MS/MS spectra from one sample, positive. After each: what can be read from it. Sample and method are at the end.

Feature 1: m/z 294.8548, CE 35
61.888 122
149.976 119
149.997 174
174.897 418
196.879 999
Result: Likely inorganic or metal-containing ion. Estimated probability 0.80. Retention time: 410 s.

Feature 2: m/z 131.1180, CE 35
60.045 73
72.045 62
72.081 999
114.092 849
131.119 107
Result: Likely N-acetylputrescine, CC(=O)NCCCCN (C6H14N2O, [M+H]+). Estimated probability 0.83. Retention time: 410 s.
Peak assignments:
  60.045 = C2H6NO+ (C4H9N lost)
  72.045 = C3H6NO+ (C3H9N lost)
  72.081 = C4H10N+ from *CCCCN
  114.092 = C6H12NO+ (NH3 lost)
  131.119 = C6H15N2O+ precursor
Chance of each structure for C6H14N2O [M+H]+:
  N-acetylputrescine, CC(=O)NCCCCN (0.83)
  something else (0.17)

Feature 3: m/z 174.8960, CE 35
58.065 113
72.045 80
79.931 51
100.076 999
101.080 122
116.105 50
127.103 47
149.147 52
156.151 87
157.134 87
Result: No confident formula. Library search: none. Retention time: 409 s.

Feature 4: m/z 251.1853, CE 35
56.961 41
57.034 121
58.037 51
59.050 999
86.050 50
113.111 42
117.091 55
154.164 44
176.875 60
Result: [M+H]+ of C12H26O5; best candidate, uncertain: Tetrapropylene glycol, CC(O)COC(C)COC(C)COC(C)CO. Class: Organooxygen compounds. Estimated probability 0.53. Retention time: 409 s.
Peak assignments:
  57.034 = C3H5O+
  59.050 = C3H7O+
  117.091 = C6H13O2+
Chance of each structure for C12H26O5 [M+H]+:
  Tetrapropylene glycol, CC(O)COC(C)COC(C)COC(C)CO (0.53)
  CC(O)COC(C)COCC(C)OCC(C)O (0.06)
  1-[2-[2-(2-hydroxypropoxy)propoxy]propoxy]propan-2-ol, CC(O)COCC(C)OCC(C)OCC(C)O (0.05)
  CC(O)COCC(C)OC(C)COCC(C)O (0.05)
  3-[3-[3-(3-hydroxypropoxy)propoxy]propoxy]propan-1-ol, OCCCOCCCOCCCOCCCO (0.05)
  something else (0.26)

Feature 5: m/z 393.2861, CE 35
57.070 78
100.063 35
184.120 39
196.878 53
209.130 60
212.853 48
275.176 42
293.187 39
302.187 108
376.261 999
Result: Tentatively CC(C)(C)C(=O)Nc1cc(NC(=O)C(C)(C)C)cc(NC(=O)C(C)(C)C)c1 or a related isomer (C21H33N3O3, [M+NH4]+). Class: Benzene and substituted derivatives. Estimated probability 0.50. Retention time: 409 s.
Peak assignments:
  57.070 = C4H9+
  209.130 = C11H17N2O2+
  275.176 = C16H23N2O2+
  376.261 = C21H34N3O3+ (NH3 lost)
Chance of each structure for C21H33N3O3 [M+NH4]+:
  CC(C)(C)C(=O)Nc1cc(NC(=O)C(C)(C)C)cc(NC(=O)C(C)(C)C)c1 (0.36)
  something else (0.64)

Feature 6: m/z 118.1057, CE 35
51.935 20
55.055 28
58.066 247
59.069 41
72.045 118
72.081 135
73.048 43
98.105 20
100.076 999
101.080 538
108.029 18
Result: Likely formula C5H12N2O ([M+H]+, ion C5H13N2O+). What was isolated is the M+1 isotope of that ion. Estimated probability 0.91. Retention time: 410 s.

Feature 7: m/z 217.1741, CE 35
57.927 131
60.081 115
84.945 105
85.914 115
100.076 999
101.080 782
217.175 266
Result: Composition C10H22N3O2+; not identified further. What was isolated is the M+1 isotope of that ion. Retention time: 409 s.

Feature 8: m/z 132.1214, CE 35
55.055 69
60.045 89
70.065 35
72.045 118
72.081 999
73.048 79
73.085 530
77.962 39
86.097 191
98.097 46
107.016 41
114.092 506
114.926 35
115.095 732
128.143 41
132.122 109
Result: N-acetylputrescine, CC(=O)NCCCCN; C6H14N2O, [M+H]+. No standard was run. Class: Carboximidic acids and derivatives. What was isolated is the M+1 isotope of that ion. Estimated probability 0.93. Retention time: 410 s.

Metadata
Organism or sample type: Vibrio cholerae
Mass spectrometer: Thermo Fusion Orbitrap
Study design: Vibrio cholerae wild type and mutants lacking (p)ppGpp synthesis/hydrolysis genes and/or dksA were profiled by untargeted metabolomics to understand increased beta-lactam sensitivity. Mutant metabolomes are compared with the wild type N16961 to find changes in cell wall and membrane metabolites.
Sample metadata: method: hilic pos; material: bacterial cells; strain: N16961 background; sample source: Bacterial origin; factor: mutanat
Dataset: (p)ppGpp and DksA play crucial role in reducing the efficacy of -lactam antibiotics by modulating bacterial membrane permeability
